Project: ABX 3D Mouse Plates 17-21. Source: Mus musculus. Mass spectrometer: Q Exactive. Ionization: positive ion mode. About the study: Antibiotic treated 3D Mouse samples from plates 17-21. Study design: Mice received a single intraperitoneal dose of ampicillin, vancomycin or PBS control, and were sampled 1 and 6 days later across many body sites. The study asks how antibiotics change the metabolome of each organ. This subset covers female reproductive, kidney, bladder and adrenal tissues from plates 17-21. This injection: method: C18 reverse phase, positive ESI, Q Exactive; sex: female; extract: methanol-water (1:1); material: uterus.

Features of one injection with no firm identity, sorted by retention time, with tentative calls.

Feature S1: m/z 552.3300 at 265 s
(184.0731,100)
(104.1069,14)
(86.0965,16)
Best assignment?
Tentatively the lipid LPC 18:2;O2 (C26H50NO9P, [M+H]+). Confidence 0.89.
Peaks:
  m/z 86.0965 C5H12N+
  m/z 104.1069 C5H14NO+
  m/z 184.0731 C5H15NO4P+

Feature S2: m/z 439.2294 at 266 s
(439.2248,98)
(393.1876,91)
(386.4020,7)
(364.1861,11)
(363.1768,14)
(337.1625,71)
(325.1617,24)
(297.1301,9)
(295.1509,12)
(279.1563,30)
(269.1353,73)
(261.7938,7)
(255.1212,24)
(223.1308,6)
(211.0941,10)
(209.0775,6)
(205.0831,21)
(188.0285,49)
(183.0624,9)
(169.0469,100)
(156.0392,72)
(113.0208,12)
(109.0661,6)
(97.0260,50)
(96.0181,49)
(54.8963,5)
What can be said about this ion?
Losses from the precursor: C2H6O to 393.1876. Tentative formulas, best first: C21H36NaO8+ (98% of fragment height).

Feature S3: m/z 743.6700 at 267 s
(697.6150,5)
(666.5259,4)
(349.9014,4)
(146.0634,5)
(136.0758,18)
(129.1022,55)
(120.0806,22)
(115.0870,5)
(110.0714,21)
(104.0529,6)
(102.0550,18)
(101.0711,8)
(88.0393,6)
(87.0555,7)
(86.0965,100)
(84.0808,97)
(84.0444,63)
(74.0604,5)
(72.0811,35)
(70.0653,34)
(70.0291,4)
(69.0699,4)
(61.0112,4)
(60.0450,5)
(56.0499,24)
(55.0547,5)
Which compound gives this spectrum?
By mass alone: 136.0758 C8H10NO+, 129.1022 C6H13N2O+, 120.0806 C8H10N+, 115.0870 C5H11N2O+, 110.0714 C5H8N3+, 102.0550 C4H8NO2+, 101.0711 C4H9N2O+, 88.0393 C3H6NO2+, 87.0555 C3H7N2O+, 86.0965 C5H12N+, 84.0808 C5H10N+, 84.0444 C4H6NO+, 74.0604 C3H8NO+, 72.0811 C4H10N+, 70.0653 C4H8N+, 56.0499 C3H6N+, 55.0547 C4H7+. Commonly read as 136.0758 (tyrosine immonium), 120.0806 (phenylalanine immonium), 110.0714 (histidine immonium), though other structures fit. Tentative formulas, best first: C44H91N2O4S+ (95% of fragment height).

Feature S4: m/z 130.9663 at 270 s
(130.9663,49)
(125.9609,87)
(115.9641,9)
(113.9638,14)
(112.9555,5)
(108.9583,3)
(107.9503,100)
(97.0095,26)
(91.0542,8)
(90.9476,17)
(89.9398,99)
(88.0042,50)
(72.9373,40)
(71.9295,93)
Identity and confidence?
Reads as inorganic or metal-containing ion. Confidence 0.80.

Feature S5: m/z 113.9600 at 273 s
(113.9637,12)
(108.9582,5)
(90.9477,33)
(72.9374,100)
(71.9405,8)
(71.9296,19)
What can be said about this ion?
Reads as inorganic or metal-containing ion. Confidence 0.80.

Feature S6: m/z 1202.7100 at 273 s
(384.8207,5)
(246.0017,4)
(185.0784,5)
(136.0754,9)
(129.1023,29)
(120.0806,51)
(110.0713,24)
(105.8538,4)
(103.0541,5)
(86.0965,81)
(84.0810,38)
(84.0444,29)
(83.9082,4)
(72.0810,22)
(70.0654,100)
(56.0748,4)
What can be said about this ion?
By mass alone: 136.0754 C8H10NO+, 129.1023 C6H13N2O+, 120.0806 C8H10N+, 110.0713 C5H8N3+, 86.0965 C5H12N+, 84.0810 C5H10N+, 84.0444 C4H6NO+, 72.0810 C4H10N+, 70.0654 C4H8N+. Commonly read as 120.0806 (phenylalanine immonium), 110.0713 (histidine immonium), 86.0965 (leucine or isoleucine immonium), though other structures fit.

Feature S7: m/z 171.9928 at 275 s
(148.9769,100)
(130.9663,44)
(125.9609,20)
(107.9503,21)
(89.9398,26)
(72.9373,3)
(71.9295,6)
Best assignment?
Reads as inorganic or metal-containing ion. Confidence 0.80.

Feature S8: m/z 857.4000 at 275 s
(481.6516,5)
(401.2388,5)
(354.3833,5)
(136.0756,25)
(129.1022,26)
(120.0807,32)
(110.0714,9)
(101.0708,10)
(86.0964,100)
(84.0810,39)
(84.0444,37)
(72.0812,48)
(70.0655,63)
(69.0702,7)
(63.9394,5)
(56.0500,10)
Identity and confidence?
By mass alone: 136.0756 C8H10NO+, 129.1022 C6H13N2O+, 120.0807 C8H10N+, 110.0714 C5H8N3+, 101.0708 C4H9N2O+, 86.0964 C5H12N+, 84.0810 C5H10N+, 84.0444 C4H6NO+, 72.0812 C4H10N+, 70.0655 C4H8N+, 69.0702 C5H9+, 56.0500 C3H6N+. Commonly read as 136.0756 (tyrosine immonium), 120.0807 (phenylalanine immonium), 86.0964 (leucine or isoleucine immonium), though other structures fit.
